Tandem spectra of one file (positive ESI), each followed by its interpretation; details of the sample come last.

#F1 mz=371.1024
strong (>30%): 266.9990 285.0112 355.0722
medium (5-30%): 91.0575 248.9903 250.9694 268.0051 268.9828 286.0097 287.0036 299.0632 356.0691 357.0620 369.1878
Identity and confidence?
Tentative composition C20H14F3N2O2+. Another ion of the same compound would help confirm this. Observed at 7.7 min.

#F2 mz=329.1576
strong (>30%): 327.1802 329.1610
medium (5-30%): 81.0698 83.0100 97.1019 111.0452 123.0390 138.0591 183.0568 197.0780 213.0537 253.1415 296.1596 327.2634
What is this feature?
Low-mass fragments fit 111.0452 C6H7O2+, 97.1019 C7H13+, 81.0698 C6H9+. Observed at 7.8 min.

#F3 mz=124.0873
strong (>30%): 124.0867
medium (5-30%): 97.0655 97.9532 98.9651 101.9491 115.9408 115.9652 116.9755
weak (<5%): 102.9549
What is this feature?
Tentative composition C6H10N3+. This scan alone may not settle the call. Observed at 7.9 min.

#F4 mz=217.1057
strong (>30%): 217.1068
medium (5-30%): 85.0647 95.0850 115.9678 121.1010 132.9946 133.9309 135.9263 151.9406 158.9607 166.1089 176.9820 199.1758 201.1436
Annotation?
Low-mass fragments fit 95.0850 C7H11+. Observed at 7.9 min.

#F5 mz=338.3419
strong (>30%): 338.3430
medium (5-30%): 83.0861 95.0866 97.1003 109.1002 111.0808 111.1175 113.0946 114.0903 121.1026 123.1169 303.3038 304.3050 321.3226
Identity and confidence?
Tentatively the lipid FA 22:1 amide (C22H43NO, [M+H]+). Observed at 7.9 min.

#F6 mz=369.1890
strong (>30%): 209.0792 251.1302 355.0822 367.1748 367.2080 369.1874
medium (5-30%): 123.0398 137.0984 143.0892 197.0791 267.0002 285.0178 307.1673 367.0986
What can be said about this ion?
No annotation. Observed at 7.9 min.

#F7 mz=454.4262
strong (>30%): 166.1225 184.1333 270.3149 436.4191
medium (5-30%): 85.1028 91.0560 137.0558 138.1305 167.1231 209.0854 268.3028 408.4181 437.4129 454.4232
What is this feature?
Ion formula C28H56NO3+; adduct and structure open. This scan alone may not settle the call. Observed at 8.0 min.

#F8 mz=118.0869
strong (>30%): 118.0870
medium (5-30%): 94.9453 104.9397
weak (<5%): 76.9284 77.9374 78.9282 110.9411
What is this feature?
Tentative composition C5H12NO2+. Observed at 8.0 min.

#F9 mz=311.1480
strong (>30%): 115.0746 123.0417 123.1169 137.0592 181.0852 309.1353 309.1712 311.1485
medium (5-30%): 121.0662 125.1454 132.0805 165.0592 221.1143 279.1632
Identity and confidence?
Low-mass fragments fit 132.0805 C9H10N+, 123.1169 C9H15+. Observed at 8.1 min.

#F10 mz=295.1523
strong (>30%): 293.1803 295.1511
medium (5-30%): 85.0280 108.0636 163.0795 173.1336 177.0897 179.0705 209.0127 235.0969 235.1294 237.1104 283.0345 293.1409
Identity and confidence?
Low-mass fragments fit 85.0280 C4H5O2+. Observed at 8.1 min.

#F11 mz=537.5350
strong (>30%): 281.2956 [C18H37N2+] 282.2801 [C18H36NO+] 299.3067 [C18H39N2O+] 537.5361 [precursor]
medium (5-30%): 283.2844 300.3081
weak (<5%): 109.1037 535.2736
Annotation?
Tentatively N-[2-(hexadecanoylamino)ethyl]hexadecanamide, CCCCCCCCCCCCCCCC(=O)NCCNC(=O)CCCCCCCCCCCCCCC or a related isomer (C34H68N2O2, [M+H]+). Observed at 8.2 min.
Structure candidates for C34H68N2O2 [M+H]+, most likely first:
  N-[2-(hexadecanoylamino)ethyl]hexadecanamide, CCCCCCCCCCCCCCCC(=O)NCCNC(=O)CCCCCCCCCCCCCCC, p=0.65
  other, p=0.35

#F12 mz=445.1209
strong (>30%): 91.0573 [C4H11S+] 101.0602 [C5H9O2+] 123.0439 [C7H7O2+] 149.0450 167.0570 181.0805 225.0438 343.0104 359.0257 443.2248
medium (5-30%): 150.0448 271.1138 295.1458 [C18H19N2O2+ (C5HF3S lost)] 361.0190
What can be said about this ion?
Tentative composition C23H20F3N2O2S+. Another ion of the same compound would help confirm this. Observed at 8.3 min.

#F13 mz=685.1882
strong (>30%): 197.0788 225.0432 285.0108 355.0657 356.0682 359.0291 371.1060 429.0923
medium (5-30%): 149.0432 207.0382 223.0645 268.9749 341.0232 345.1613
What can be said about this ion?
Unknown. Observed at 8.3 min.

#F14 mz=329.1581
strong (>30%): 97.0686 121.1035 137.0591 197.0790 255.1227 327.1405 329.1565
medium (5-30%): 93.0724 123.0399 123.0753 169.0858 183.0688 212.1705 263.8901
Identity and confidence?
Unassigned. Observed at 8.4 min.

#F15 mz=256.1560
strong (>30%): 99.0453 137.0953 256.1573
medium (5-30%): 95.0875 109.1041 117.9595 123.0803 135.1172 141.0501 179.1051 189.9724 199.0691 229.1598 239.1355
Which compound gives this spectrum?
Low-mass fragments fit 135.1172 C10H15+. Observed at 8.4 min.

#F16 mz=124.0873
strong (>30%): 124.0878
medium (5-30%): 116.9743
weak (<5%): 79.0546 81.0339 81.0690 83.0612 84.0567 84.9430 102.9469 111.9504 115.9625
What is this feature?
Tentative composition C6H10N3+. Observed at 8.4 min.

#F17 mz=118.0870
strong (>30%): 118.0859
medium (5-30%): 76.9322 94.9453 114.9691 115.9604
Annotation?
Tentative composition C5H12NO2+. Observed at 8.5 min.

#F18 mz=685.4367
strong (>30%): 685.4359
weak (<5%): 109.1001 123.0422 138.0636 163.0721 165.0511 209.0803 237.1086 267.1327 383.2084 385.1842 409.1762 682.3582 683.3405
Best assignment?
Ion formula C42H63NaO4P+; adduct and structure open. Another ion of the same compound would help confirm this. Observed at 8.5 min.

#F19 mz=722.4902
strong (>30%): 327.0766 [C18H16O4P+] 439.2040 [C26H32O4P+] 495.2688 [C30H40O4P+] 496.2757 [C30H41O4P+•] 607.3907 [C38H56O4P+ (C6H13NO lost)] 663.4537 [C42H64O4P+ (C2H5NO lost)] 664.4549 685.4376
medium (5-30%): 123.0423 251.0474 [C12H12O4P+] 383.1468 440.2050 551.3221 686.4384
Best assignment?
Tentative composition C44H69NO5P+. Observed at 8.6 min.

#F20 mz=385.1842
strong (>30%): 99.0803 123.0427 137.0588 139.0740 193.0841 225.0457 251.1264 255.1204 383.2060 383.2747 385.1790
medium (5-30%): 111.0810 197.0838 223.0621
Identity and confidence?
Low-mass fragments fit 111.0810 C7H11O+. Observed at 8.6 min.

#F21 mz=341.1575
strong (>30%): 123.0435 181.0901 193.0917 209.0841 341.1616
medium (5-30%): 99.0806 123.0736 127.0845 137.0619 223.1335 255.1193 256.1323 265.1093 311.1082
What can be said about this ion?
No annotation. Observed at 8.6 min.

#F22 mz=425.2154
strong (>30%): 123.0408 181.0839 [C8H14NaO3+] 197.0785 [C8H14NaO4+] 237.1078 423.2014 423.2335 425.2174 [precursor]
medium (5-30%): 121.1024 [C9H13+] 125.0229 [C6H5O3+] 137.0595 [C8H9O2+] 151.1461 195.1012 [C11H15O3+] 239.0912 [C12H15O5+ (C8H19NaO3 lost)] 309.1637
What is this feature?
Tentative composition C20H34NaO8+. This spectrum alone may not be enough to confirm it. Observed at 8.6 min.

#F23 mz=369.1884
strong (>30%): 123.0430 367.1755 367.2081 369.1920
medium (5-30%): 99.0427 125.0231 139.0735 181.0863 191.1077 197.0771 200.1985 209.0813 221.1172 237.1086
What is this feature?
No annotation. Observed at 8.7 min.

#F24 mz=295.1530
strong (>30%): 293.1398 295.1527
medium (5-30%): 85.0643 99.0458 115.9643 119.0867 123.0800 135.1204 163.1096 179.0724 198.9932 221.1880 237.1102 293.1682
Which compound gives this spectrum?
Neutral losses: C5H8O4 to 163.1096. Low-mass fragments fit 119.0867 C9H11+. Observed at 8.7 min.

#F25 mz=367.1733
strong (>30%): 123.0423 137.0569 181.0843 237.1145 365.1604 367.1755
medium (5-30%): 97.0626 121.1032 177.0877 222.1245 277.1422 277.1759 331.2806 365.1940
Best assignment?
Tentative composition C17H28NaO7+. This spectrum alone may not be enough to confirm it. Observed at 8.7 min.

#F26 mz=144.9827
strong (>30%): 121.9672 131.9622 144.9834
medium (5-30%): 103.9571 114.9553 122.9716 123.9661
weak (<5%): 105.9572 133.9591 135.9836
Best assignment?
Likely inorganic or metal-containing ion. Observed at 8.7 min.

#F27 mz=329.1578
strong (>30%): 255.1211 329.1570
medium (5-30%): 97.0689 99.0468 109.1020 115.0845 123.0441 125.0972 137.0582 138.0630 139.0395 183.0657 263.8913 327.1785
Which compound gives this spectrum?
Low-mass fragments fit 125.0972 C8H13O+, 109.1020 C8H13+. Observed at 8.9 min.

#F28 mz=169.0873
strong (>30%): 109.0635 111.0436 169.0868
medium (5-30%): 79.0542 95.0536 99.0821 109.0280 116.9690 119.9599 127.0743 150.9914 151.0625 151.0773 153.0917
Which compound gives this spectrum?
Ion formula C9H13O3+; adduct and structure open. This scan alone may not settle the call. Observed at 9.0 min.

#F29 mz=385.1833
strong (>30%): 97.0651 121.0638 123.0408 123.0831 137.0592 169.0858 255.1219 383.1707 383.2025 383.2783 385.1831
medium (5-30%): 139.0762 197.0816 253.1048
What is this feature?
No confident match or formula. Observed at 9.1 min.

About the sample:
Organism: Eggerthella lenta
Acquired on: maXis
Preparation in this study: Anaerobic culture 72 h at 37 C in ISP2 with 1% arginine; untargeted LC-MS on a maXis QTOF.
Method: maXis
Strain: DSM15644
Time: 72 h
Setting: anaerobic, 37 C
Medium: ISP2 with 1% arginine
Project: UCSF E lenta cultures of 30 isolates
MassIVE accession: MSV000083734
